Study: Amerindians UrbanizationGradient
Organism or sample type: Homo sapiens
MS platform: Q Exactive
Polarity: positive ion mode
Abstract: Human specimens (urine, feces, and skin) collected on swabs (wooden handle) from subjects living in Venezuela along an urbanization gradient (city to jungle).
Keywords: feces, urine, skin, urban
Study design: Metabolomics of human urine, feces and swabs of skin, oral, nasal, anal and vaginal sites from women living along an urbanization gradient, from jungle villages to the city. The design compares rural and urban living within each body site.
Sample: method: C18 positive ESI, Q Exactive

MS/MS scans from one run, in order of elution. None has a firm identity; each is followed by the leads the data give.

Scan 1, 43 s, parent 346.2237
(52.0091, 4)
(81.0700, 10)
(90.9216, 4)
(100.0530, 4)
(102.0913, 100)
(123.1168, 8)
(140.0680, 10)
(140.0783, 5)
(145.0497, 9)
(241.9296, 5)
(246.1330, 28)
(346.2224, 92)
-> Ion formula probably C17H32NO6+. Confidence 0.77.
Peak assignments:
  81.0700 C6H9+
  102.0913 C5H12NO+
  123.1168 C9H15+
  145.0497 C6H9O4+
  246.1330 C11H20NO5+
  346.2224 C17H32NO6+ (precursor)

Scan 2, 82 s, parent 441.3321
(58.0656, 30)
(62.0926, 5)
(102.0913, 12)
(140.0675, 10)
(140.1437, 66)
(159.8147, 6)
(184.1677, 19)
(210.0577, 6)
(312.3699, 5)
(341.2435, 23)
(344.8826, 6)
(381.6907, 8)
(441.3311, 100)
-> C24H45N2O5+; most likely C24H44N2O5 as [M+H]+. No structure assigned. A better scan would help confirm this. Confidence 0.81.
Peak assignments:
  58.0656 C3H8N+
  102.0913 C5H12NO+
  140.1437 C9H18N+
  341.2435 C18H33N2O4+
  441.3311 C24H45N2O5+ (precursor)

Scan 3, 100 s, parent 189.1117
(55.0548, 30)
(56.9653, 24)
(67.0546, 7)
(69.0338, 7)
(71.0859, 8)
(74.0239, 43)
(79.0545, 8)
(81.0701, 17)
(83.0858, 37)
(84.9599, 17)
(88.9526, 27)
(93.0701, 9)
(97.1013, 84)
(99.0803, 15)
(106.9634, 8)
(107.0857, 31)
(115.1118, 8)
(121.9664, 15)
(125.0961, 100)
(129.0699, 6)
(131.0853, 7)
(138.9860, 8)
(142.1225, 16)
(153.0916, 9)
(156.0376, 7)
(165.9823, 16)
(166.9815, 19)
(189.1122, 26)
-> C9H17O4+; most likely C9H16O4 as [M+H]+. No structure assigned. Confidence 0.83.
Peak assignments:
  55.0548 C4H7+
  67.0546 C5H7+
  69.0338 C4H5O+
  71.0859 C5H11+
  79.0545 C6H7+
  81.0701 C6H9+
  83.0858 C6H11+
  93.0701 C7H9+ (loss of C2H8O4)
  97.1013 C7H13+ (loss of C2H4O4)
  99.0803 C6H11O+ (loss of C3H6O3)
  107.0857 C8H11+ (loss of CH6O4)
  115.1118 C7H15O+ (loss of C2H2O3)
  125.0961 C8H13O+ (loss of CH2O2 + H2O)
  153.0916 C9H13O2+ (loss of 2 H2O)
  189.1122 C9H17O4+ (precursor)

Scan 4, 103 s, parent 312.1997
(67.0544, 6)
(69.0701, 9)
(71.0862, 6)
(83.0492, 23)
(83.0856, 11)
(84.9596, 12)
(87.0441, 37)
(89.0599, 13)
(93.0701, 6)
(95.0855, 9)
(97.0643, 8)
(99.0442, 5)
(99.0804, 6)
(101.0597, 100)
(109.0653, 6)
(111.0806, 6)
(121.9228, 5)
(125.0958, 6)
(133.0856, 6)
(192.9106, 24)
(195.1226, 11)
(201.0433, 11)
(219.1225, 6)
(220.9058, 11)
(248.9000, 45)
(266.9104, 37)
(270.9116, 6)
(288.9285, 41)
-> Ion formula probably C13H30NO7+. Confidence 0.59.
Peak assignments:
  67.0544 C5H7+
  69.0701 C5H9+
  71.0862 C5H11+
  83.0492 C5H7O+
  83.0856 C6H11+
  87.0441 C4H7O2+
  89.0599 C4H9O2+
  93.0701 C7H9+
  95.0855 C7H11+
  97.0643 C6H9O+
  99.0442 C5H7O2+
  99.0804 C6H11O+
  101.0597 C5H9O2+
  109.0653 C7H9O+
  111.0806 C7H11O+
  125.0958 C8H13O+
  133.0856 C6H13O3+
  195.1226 C8H19O5+
  219.1225 C10H19O5+ (loss of C3H11NO2)

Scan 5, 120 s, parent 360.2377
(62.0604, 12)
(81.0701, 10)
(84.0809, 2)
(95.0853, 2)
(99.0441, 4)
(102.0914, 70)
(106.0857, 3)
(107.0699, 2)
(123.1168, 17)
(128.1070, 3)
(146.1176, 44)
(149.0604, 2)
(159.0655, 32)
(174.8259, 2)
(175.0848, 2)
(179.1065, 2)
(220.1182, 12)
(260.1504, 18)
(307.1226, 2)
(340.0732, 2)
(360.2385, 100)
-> C18H34NO6+; most likely C18H33NO6 as [M+H]+. No structure assigned. A better scan would help confirm this. Confidence 0.91.
Peak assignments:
  62.0604 C2H8NO+
  81.0701 C6H9+
  99.0441 C5H7O2+
  102.0914 C5H12NO+
  123.1168 C9H15+
  146.1176 C7H16NO2+
  159.0655 C7H11O4+
  220.1182 C9H18NO5+
  260.1504 C12H22NO5+
  360.2385 C18H34NO6+ (precursor)

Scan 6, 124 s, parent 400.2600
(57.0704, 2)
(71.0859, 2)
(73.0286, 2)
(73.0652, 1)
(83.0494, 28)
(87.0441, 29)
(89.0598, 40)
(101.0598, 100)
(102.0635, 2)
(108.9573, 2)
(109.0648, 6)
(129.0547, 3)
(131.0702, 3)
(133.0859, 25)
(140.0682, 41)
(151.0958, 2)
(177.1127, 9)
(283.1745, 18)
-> By mass alone: 89.0598 C4H9O2+, 87.0441 C4H7O2+. Often a marker: 89.0598 (polyethylene glycol unit); isomers are possible.

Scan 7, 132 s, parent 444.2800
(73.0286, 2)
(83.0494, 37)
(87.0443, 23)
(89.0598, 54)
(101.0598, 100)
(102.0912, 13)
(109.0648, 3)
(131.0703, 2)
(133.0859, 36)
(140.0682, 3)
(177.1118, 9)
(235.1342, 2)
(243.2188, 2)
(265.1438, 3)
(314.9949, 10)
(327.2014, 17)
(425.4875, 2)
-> C19H42NO10+; most likely C19H38O10 as [M+NH4]+. No structure assigned. Confidence 0.81.
Peak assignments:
  83.0494 C5H7O+
  87.0443 C4H7O2+
  89.0598 C4H9O2+
  101.0598 C5H9O2+
  133.0859 C6H13O3+
  177.1118 C8H17O4+
  327.2014 C14H31O8+

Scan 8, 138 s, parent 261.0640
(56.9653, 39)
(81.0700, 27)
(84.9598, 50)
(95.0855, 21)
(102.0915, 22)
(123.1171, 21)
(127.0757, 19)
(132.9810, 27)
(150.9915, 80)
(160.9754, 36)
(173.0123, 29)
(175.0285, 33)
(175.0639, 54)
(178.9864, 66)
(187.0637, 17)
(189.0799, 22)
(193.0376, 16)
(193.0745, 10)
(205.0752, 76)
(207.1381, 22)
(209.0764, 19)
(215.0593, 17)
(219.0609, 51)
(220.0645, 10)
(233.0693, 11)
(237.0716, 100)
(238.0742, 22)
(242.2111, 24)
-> Mass differences fit CO to 233.0693, CH2O2 to 215.0593, C2H2O3 to 187.0637, C3H2O3 to 175.0639. By mass alone: 95.0855 C7H11+, 81.0700 C6H9+.

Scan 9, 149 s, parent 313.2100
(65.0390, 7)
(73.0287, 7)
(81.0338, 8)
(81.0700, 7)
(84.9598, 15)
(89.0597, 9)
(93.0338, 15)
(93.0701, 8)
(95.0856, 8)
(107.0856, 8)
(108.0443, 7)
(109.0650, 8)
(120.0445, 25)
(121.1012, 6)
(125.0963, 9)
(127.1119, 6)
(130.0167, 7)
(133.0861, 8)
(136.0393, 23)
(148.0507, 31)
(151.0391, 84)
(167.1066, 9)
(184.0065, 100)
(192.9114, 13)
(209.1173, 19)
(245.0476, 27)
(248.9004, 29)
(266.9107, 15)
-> By mass alone: 107.0856 C8H11+, 95.0856 C7H11+, 93.0701 C7H9+, 89.0597 C4H9O2+, 81.0700 C6H9+, 73.0287 C3H5O2+, 65.0390 C5H5+.

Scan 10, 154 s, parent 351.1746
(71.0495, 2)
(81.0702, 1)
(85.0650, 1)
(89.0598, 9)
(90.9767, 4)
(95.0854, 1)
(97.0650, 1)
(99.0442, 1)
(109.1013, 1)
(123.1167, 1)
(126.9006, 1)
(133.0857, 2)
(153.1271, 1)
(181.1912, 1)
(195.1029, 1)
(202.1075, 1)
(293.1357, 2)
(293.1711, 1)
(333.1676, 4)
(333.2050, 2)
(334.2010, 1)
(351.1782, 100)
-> Ion formula probably C17H28NaO6+. A better scan would help confirm this. Confidence 0.60.
Peak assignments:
  71.0495 C4H7O+
  81.0702 C6H9+
  85.0650 C5H9O+
  89.0598 C4H9O2+
  95.0854 C7H11+
  97.0650 C6H9O+
  99.0442 C5H7O2+
  109.1013 C8H13+
  123.1167 C9H15+
  133.0857 C6H13O3+
  153.1271 C10H17O+
  195.1029 C11H15O3+
  293.1357 C14H22NaO5+ (loss of C3H6O)
  293.1711 C15H26NaO4+ (loss of C2H2O2)
  333.1676 C17H26NaO5+ (loss of H2O)
  351.1782 C17H28NaO6+ (precursor)

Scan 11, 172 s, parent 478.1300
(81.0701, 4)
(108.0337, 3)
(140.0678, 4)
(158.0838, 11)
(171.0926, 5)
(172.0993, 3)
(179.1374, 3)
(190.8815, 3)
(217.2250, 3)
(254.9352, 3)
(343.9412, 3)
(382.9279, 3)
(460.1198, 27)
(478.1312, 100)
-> Mass differences fit H2O to 460.1198. By mass alone: 81.0701 C6H9+.

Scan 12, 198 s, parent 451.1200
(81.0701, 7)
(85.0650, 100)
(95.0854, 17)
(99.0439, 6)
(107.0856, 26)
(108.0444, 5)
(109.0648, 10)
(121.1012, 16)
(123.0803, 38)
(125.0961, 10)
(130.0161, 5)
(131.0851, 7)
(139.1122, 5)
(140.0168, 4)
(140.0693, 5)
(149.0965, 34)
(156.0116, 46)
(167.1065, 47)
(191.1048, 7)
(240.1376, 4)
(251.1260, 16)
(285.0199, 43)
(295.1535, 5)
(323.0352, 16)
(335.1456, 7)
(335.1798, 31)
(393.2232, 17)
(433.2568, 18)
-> By mass alone: 131.0851 C10H11+, 107.0856 C8H11+, 95.0854 C7H11+, 81.0701 C6H9+.

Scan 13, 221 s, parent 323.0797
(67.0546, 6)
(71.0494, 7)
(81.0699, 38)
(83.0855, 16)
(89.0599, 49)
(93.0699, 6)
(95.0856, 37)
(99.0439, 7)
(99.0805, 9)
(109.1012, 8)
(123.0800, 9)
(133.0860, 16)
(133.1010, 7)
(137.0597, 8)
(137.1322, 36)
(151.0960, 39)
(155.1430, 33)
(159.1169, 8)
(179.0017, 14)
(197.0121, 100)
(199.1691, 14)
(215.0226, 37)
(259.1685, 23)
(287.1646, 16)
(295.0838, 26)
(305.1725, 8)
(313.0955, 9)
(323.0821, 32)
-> Mass differences fit CO to 295.0838. By mass alone: 159.1169 C12H15+, 137.1322 C10H17+, 133.1010 C10H13+, 109.1012 C8H13+, 95.0856 C7H11+, 93.0699 C7H9+, 89.0599 C4H9O2+, 83.0855 C6H11+, 81.0699 C6H9+, 67.0546 C5H7+. Often a marker: 89.0599 (polyethylene glycol unit); isomers are possible. Ranked ion formulas (unconfirmed): C12H19O8S+ (score 0.08, explains 81%).

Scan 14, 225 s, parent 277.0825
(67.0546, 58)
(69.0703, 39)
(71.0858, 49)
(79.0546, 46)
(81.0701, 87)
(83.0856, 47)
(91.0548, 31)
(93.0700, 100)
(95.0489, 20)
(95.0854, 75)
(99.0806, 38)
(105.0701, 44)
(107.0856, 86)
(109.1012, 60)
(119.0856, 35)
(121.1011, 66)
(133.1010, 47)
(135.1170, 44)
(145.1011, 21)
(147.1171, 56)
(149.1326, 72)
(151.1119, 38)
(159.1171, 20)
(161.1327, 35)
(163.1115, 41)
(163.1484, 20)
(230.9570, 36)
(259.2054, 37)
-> By mass alone: 135.1170 C10H15+, 133.1010 C10H13+, 119.0856 C9H11+, 109.1012 C8H13+, 107.0856 C8H11+, 105.0701 C8H9+, 95.0854 C7H11+, 93.0700 C7H9+, 91.0548 C7H7+, 83.0856 C6H11+, 81.0701 C6H9+, 79.0546 C6H7+, 71.0858 C5H11+, 69.0703 C5H9+, 67.0546 C5H7+. Often a marker: 91.0548 (benzyl or tropylium); isomers are possible. Ranked ion formulas (unconfirmed): C11H18O6P+ (score 0.34, explains 92%).

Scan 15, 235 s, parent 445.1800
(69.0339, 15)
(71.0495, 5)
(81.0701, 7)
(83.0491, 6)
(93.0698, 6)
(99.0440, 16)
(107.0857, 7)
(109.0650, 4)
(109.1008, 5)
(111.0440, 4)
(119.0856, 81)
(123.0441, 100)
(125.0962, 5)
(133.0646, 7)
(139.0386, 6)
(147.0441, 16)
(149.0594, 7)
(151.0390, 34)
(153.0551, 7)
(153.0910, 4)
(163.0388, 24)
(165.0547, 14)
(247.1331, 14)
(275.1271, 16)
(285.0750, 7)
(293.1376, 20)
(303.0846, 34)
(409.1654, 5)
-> By mass alone: 119.0856 C9H11+, 107.0857 C8H11+, 93.0698 C7H9+, 81.0701 C6H9+. Ranked ion formulas (unconfirmed): C19H29N2O10+ (score 0.15, explains 100%).

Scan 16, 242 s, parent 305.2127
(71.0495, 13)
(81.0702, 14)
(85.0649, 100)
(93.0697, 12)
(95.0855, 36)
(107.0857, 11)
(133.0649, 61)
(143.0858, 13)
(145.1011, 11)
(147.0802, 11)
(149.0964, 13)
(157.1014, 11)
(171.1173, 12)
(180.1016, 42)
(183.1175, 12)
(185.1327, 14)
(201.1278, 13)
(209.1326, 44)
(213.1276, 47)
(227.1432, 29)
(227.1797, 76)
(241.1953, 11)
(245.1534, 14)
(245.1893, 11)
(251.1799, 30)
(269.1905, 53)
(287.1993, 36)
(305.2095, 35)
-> C19H29O3+; most likely C19H28O3 as [M+H]+. No structure assigned. Confidence 0.76.
Peak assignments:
  71.0495 C4H7O+
  81.0702 C6H9+
  85.0649 C5H9O+
  93.0697 C7H9+
  95.0855 C7H11+
  107.0857 C8H11+
  133.0649 C9H9O+
  143.0858 C11H11+
  145.1011 C11H13+
  147.0802 C10H11O+
  149.0964 C10H13O+
  157.1014 C12H13+
  171.1173 C13H15+
  185.1327 C14H17+
  201.1278 C14H17O+
  209.1326 C16H17+ (loss of C3H12O3)
  227.1432 C16H19O+ (loss of C3H10O2)
  227.1797 C17H23+ (loss of C2H6O3)
  241.1953 C18H25+ (loss of CH2O2 + H2O)
  245.1534 C16H21O2+ (loss of C3H8O)
  245.1893 C17H25O+ (loss of C2H4O2)
  251.1799 C19H23+ (loss of 3 H2O)
  269.1905 C19H25O+ (loss of 2 H2O)
  287.1993 C19H27O2+ (loss of H2O)
  305.2095 C19H29O3+ (precursor)

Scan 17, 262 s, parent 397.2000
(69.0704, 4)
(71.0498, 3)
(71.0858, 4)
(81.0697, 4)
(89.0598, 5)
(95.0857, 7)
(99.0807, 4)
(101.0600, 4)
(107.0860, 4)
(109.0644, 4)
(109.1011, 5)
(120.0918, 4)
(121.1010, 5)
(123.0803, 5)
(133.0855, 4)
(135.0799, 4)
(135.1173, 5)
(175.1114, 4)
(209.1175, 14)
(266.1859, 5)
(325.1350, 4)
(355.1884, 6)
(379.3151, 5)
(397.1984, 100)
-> Mass differences fit C2H2O to 355.1884. Ranked ion formulas (unconfirmed): C24H29O5+ (score 0.66, explains 91%). Assuming C24H29O5+: fragment formulas: 355.1884 C22H27O4+, 209.1175 C12H17O3+, 175.1114 C12H15O+, 135.1173 C10H15+, 135.0799 C9H11O+, 123.0803 C8H11O+, 109.1011 C8H13+, 109.0644 C7H9O+, 107.0860 C8H11+, 101.0600 C5H9O2+, 99.0807 C6H11O+, 95.0857 C7H11+, 81.0697 C6H9+, 71.0858 C5H11+, 71.0498 C4H7O+, 69.0704 C5H9+.

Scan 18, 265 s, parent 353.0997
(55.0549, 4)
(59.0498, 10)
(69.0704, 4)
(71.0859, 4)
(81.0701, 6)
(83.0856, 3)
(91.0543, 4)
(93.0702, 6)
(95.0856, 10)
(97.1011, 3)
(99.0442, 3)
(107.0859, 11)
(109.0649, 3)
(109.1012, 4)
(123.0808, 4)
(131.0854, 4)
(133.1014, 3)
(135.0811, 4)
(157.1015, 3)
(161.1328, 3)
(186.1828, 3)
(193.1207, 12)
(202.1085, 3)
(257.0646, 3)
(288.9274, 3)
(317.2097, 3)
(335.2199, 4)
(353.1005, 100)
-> Ion formula probably C18H18NaO6+. Confidence 0.82.
Peak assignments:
  55.0549 C4H7+
  59.0498 C3H7O+
  69.0704 C5H9+
  71.0859 C5H11+
  81.0701 C6H9+
  83.0856 C6H11+
  91.0543 C7H7+
  93.0702 C7H9+
  95.0856 C7H11+
  97.1011 C7H13+
  99.0442 C5H7O2+
  107.0859 C8H11+
  109.0649 C7H9O+
  109.1012 C8H13+
  123.0808 C8H11O+
  131.0854 C10H11+
  133.1014 C10H13+
  135.0811 C9H11O+
  157.1015 C12H13+
  353.1005 C18H18NaO6+ (precursor)

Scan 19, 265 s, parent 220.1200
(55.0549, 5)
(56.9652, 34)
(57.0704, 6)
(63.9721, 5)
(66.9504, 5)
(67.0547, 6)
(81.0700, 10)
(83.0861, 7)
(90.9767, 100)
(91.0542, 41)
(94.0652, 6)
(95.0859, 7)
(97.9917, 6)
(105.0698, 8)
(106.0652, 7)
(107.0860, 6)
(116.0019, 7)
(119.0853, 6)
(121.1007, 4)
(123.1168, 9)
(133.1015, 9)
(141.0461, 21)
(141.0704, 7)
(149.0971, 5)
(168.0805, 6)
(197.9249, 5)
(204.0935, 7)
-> By mass alone: 149.0971 C10H13O+, 95.0859 C7H11+, 83.0861 C6H11+, 81.0700 C6H9+, 67.0547 C5H7+, 57.0704 C4H9+.
